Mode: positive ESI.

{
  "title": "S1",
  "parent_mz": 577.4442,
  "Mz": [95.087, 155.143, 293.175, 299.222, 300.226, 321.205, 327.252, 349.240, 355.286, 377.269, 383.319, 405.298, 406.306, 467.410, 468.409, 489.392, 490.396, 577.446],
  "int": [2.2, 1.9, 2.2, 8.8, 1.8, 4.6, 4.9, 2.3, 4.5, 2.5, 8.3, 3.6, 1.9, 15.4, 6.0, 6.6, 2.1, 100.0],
  "label": ["C7H11+", "C10H19O+", "C17H25O4+", "C17H31O4+", "", "C17H30NaO4+", "C17H36NaO4+", "", "C21H39O4+", "", "", "C23H42NaO4+", "", "C29H55O4+", "", "C29H54NaO4+ loss of C4H8O2", "", "C33H62NaO6+ precursor"]
}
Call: Ion formula probably C33H62NaO6+. Retention 11.7 min.

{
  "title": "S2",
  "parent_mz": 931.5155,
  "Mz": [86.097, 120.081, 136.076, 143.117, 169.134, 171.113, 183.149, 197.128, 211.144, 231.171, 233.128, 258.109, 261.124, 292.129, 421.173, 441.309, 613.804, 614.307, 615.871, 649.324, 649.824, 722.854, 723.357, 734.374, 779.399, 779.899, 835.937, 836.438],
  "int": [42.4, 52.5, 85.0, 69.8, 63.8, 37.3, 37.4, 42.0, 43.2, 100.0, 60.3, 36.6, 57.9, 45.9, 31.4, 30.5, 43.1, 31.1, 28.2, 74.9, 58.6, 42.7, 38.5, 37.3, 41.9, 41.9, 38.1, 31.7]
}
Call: Fragments with one fitting formula: 169.134 C9H17N2O+, 136.076 C8H10NO+, 120.081 C8H10N+, 86.097 C5H12N+. Possible markers: 136.076 (tyrosine immonium), 120.081 (phenylalanine immonium), 86.097 (leucine or isoleucine immonium). Retention 5.3 min.

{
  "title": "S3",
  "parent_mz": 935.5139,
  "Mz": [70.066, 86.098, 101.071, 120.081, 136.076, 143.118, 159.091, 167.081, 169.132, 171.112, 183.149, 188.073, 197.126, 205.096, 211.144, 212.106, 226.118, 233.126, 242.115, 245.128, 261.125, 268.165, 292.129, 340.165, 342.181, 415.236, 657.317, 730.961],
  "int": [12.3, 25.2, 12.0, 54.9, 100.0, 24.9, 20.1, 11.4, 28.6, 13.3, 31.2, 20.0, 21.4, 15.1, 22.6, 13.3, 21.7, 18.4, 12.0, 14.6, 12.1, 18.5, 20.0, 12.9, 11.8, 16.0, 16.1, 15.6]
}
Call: Fragments with one fitting formula: 136.076 C8H10NO+, 120.081 C8H10N+, 101.071 C4H9N2O+, 70.066 C4H8N+. Possible markers: 136.076 (tyrosine immonium), 120.081 (phenylalanine immonium). Retention 5.2 min.

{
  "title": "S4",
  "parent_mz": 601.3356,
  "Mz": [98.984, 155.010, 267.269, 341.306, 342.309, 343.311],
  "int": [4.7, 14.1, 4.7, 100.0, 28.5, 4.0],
  "label": ["H4O4P+", "C3H8O5P+", "C18H35O+", "C21H41O3+", "", ""]
}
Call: Likely the lipid LPI 18:0 (C27H53O12P, [M+H]+). Confidence 0.78. Retention 7.3 min.

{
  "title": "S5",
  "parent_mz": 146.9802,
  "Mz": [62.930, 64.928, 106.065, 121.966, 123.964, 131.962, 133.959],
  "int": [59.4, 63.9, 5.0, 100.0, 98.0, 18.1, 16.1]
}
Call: Reads as inorganic or metal-containing ion. Confidence 0.80. Retention 13.1 min.

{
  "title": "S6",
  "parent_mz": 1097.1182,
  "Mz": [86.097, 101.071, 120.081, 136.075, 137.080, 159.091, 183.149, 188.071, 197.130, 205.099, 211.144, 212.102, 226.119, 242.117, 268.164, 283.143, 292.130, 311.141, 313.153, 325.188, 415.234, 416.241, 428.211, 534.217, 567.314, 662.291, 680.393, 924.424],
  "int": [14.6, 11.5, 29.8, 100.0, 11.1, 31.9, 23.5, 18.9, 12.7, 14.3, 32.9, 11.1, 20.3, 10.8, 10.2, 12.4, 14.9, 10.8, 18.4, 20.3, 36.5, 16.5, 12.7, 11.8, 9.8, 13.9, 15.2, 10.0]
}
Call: Fragments with one fitting formula: 120.081 C8H10N+, 101.071 C4H9N2O+, 86.097 C5H12N+. Possible markers: 120.081 (phenylalanine immonium). Retention 5.2 min.

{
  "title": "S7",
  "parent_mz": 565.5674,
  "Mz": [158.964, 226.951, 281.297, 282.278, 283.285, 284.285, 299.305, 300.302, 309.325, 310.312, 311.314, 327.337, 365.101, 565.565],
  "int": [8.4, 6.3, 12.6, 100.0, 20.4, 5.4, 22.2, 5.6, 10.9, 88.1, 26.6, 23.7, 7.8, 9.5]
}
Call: Ion formula probably C36H73N2O2+. This spectrum alone may not be enough to confirm it. Retention 13.1 min.

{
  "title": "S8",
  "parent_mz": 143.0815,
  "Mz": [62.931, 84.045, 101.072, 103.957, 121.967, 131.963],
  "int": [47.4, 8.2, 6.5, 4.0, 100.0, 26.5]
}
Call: Ion formula probably C6H11N2O2+. Much of the strong signal is not assigned to this ion. Retention 13.1 min.

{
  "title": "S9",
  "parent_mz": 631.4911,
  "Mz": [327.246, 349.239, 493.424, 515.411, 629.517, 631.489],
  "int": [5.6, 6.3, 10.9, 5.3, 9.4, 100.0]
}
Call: Composition C37H68NaO6+; not identified further. A better scan would help confirm this. Retention 12.3 min.

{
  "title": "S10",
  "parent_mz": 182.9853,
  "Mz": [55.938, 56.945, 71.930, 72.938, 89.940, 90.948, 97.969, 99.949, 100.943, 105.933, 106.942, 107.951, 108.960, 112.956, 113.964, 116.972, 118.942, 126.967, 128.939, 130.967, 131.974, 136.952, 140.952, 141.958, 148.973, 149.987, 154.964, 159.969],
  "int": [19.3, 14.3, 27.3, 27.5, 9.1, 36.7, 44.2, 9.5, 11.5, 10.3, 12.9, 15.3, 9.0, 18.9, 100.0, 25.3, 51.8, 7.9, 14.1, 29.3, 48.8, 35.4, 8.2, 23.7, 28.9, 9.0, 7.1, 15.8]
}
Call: Reads as inorganic or metal-containing ion. Confidence 0.80. Retention 13.4 min.

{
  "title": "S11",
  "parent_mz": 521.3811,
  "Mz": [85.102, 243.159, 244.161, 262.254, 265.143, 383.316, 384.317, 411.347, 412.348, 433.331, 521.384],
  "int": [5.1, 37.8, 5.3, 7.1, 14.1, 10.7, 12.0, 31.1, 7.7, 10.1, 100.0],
  "label": ["C6H13+", "C13H23O4+", "", "", "C15H21O4+", "", "", "C25H47O4+", "", "", "C29H54NaO6+ precursor"]
}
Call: Ion formula probably C29H54NaO6+. Retention 10.8 min.

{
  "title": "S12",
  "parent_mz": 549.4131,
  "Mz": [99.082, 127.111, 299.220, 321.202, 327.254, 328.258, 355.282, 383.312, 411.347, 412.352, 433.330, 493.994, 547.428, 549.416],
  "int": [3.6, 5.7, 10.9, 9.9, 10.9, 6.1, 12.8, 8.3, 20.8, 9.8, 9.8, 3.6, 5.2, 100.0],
  "label": ["", "", "C15H32NaO4+", "", "C19H35O4+", "", "C19H40NaO4+", "", "", "", "C25H46NaO4+", "", "", "C31H58NaO6+ precursor"]
}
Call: Ion formula probably C31H58NaO6+. Retention 11.2 min.

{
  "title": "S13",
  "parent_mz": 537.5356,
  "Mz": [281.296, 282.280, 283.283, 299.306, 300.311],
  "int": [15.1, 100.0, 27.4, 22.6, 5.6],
  "label": ["C18H37N2+", "C18H36NO+", "", "C18H39N2O+", ""]
}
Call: [M+H]+ of C34H68N2O2; a weak lead is N-[2-(hexadecanoylamino)ethyl]hexadecanamide, CCCCCCCCCCCCCCCC(=O)NCCNC(=O)CCCCCCCCCCCCCCC or something close to it. Class: Fatty Acyls. Confidence 0.68. Retention 11.9 min.
Candidates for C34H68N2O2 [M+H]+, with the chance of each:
  N-[2-(hexadecanoylamino)ethyl]hexadecanamide, CCCCCCCCCCCCCCCC(=O)NCCNC(=O)CCCCCCCCCCCCCCC, p=0.68
  not listed, p=0.32

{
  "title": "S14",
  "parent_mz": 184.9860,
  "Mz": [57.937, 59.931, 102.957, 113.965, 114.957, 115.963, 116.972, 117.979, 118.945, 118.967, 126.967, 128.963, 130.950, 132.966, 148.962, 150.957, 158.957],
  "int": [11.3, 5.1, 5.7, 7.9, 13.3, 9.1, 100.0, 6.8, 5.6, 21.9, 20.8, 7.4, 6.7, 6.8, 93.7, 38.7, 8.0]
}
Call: Reads as inorganic or metal-containing ion. Confidence 0.80. Retention 13.2 min.

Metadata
Source given for the study: food metagenome
Mass spectrometer: maXis
Extract: ethanol
Method: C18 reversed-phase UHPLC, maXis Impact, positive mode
Material: yogurt
Dataset: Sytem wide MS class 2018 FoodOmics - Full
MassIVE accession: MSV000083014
